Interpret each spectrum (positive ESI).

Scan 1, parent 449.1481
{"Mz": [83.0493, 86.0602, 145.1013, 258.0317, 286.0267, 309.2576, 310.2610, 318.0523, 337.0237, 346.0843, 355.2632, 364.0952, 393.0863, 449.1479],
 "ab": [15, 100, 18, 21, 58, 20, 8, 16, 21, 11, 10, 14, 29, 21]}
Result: Mass differences fit C4H8 to 393.0863. By mass alone: 145.1013 C11H13+, 86.0602 C4H8NO+, 83.0493 C5H7O+. No confident formula. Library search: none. RT = 4.7 min

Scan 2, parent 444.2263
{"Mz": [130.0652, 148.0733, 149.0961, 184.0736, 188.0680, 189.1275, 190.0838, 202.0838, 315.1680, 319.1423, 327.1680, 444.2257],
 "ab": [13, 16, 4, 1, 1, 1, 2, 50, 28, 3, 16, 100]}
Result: Ion formula probably C25H31N3NaO3+. Likely class: Indoles and derivatives. Confidence 0.89. RT = 4.8 min.
Annotated peaks: 130.0652 C9H8N+; 148.0733 C7H11NNaO+; 149.0961 C10H13O+; 202.0838 C10H13NNaO2+; 315.1680 C16H24N2NaO3+; 319.1423 C18H20N2NaO2+; 327.1680 C17H24N2NaO3+; 444.2257 C25H31N3NaO3+ (precursor)

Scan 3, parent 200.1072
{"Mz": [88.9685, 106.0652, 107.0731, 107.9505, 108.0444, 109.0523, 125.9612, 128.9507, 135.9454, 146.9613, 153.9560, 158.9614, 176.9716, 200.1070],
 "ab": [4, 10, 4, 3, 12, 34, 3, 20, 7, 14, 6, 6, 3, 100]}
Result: Likely formula C13H13NO ([M+H]+, ion C13H14NO+). Likely class: Benzene and substituted derivatives. Confidence 0.85. RT = 4.9 min.
Annotated peaks: 106.0652 C7H8N+ (loss of C6H6O); 107.0731 C7H9N+•; 108.0444 C6H6NO+ (loss of C7H8); 109.0523 C6H7NO+•; 200.1070 C13H14NO+ (precursor)

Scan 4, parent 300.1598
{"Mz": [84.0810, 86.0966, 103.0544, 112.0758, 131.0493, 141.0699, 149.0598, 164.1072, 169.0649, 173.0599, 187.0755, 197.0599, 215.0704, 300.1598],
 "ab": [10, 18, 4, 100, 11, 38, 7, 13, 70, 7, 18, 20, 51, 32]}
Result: Tentatively O=C(C=CC=CC=Cc1ccc(O)c(O)c1)N1CCCCC1 (C18H21NO3, [M+H]+). Confidence 0.55. RT = 4.8 min.
Annotated peaks: 84.0810 C5H10N+; 86.0966 C5H12N+; 112.0758 C6H10NO+; 131.0493 C9H7O+; 141.0699 C11H9+; 149.0598 C9H9O2+; 164.1072 C10H14NO+; 169.0649 C12H9O+; 173.0599 C11H9O2+; 187.0755 C12H11O2+; 197.0599 C13H9O2+; 215.0704 C13H11O3+ (loss of C5H11N); 300.1598 C18H22NO3+ (precursor)
Chance of each structure for C18H21NO3 [M+H]+: O=C(C=CC=CC=Cc1ccc(O)c(O)c1)N1CCCCC1, p=55%; none of these, p=45%

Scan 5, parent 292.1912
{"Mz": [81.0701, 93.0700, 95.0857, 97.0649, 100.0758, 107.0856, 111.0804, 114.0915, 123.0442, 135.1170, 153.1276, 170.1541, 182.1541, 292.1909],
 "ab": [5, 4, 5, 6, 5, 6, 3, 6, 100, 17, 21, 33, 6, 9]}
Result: [M+H]+ of C17H25NO3; a weak lead is N-[(3,4-dihydroxyphenyl)methyl]-8-methylnon-6-enamide, CC(C)C=CCCCCC(=O)NCc1ccc(O)c(O)c1 or something close to it. Confidence 0.52. RT = 4.9 min.
Annotated peaks: 81.0701 C6H9+; 93.0700 C7H9+; 95.0857 C7H11+; 97.0649 C6H9O+; 100.0758 C5H10NO+; 107.0856 C8H11+; 114.0915 C6H12NO+; 123.0442 C7H7O2+; 153.1276 C10H17O+; 170.1541 C10H20NO+; 182.1541 C11H20NO+; 292.1909 C17H26NO3+ (precursor)
Chance of each structure for C17H25NO3 [M+H]+: N-[(3,4-dihydroxyphenyl)methyl]-8-methylnon-6-enamide, CC(C)C=CCCCCC(=O)NCc1ccc(O)c(O)c1, p=37%; none of these, p=63%

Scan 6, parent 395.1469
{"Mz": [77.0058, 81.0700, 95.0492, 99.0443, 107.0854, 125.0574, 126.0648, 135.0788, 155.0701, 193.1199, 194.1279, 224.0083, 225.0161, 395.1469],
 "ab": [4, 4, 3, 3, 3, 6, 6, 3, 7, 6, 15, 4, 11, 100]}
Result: By mass alone: 155.0701 C8H11O3+, 107.0854 C8H11+, 99.0443 C5H7O2+, 95.0492 C6H7O+, 81.0700 C6H9+. Formula candidates: C21H24NaO6+ 0.37. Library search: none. RT = 4.8 min

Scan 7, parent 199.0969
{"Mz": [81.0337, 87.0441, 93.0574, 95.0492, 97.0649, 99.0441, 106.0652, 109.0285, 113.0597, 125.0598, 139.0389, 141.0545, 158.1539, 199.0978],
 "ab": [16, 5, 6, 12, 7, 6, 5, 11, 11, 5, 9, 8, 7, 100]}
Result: Likely formula C10H14O4 ([M+H]+, ion C10H15O4+). Confidence 0.73. RT = 4.8 min.
Annotated peaks: 81.0337 C5H5O+; 87.0441 C4H7O2+; 95.0492 C6H7O+; 97.0649 C6H9O+; 99.0441 C5H7O2+; 109.0285 C6H5O2+ (loss of C4H10O2); 113.0597 C6H9O2+ (loss of C4H6O2); 125.0598 C7H9O2+ (loss of C3H6O2); 139.0389 C7H7O3+ (loss of C3H8O); 141.0545 C7H9O3+ (loss of C3H6O); 199.0978 C10H15O4+ (precursor)
Chance of each structure for C10H14O4 [M+H]+: 2-[5-(methoxymethyl)furan-2-yl]-1,3-dioxane, COCc1ccc(C2OCCCO2)o1, p=18%; none of these, p=82%

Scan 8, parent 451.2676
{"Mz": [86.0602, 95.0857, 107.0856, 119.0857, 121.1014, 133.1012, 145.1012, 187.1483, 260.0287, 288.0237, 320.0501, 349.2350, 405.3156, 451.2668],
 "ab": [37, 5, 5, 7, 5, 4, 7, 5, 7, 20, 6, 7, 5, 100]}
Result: By mass alone: 145.1012 C11H13+, 133.1012 C10H13+, 119.0857 C9H11+, 107.0856 C8H11+, 95.0857 C7H11+, 86.0602 C4H8NO+. No confident formula. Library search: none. RT = 4.7 min

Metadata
Listed for the study as a whole: Homo sapiens, Solanum lycopersicum
Instrument: Q Exactive
Method: C18-polar chromatography, positive mode, Q Exactive
Extract: 70/30 methanol/water, SPE
Group: mixture percent fecal 1_fecal 2_tomato_serum: 50_50_0_0
Material: mixture of extracts
Title: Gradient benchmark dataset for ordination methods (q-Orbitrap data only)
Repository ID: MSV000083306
